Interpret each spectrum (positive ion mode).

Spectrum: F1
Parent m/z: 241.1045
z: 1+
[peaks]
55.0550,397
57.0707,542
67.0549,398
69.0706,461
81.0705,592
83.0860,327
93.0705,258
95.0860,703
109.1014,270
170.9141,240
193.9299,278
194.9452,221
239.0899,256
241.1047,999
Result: By mass alone: 109.1014 C8H13+, 95.0860 C7H11+, 83.0860 C6H11+, 81.0705 C6H9+, 69.0706 C5H9+, 67.0549 C5H7+, 57.0707 C4H9+, 55.0550 C4H7+. Elutes at 1.8 min.

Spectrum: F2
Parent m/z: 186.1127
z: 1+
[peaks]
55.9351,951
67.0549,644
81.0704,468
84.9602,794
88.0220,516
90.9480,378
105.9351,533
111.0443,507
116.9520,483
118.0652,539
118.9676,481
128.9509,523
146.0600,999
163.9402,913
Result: Best ion formula, uncertain: C9H16NO3+. This scan alone may not settle the call. Much of the strong signal is not assigned to this ion. Elutes at 1.8 min.

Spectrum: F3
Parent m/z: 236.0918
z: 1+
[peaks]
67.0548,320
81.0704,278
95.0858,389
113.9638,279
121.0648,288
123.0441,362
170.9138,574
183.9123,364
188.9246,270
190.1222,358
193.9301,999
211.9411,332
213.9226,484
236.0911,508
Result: Best ion formula, uncertain: C12H14NO4+. The call may need more than this one scan. Elutes at 1.8 min.

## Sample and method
Species: Mus musculus
Mass spectrometer: Q Exactive
Study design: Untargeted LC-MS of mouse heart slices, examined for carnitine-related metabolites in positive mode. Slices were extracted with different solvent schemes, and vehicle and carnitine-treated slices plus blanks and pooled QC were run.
Extract: methanol-water (1:1)
Method: C8 column, positive mode, Q Exactive
Latitude and longitude as deposited: 35.19 N, 97.44 W
Material: heart slices
Data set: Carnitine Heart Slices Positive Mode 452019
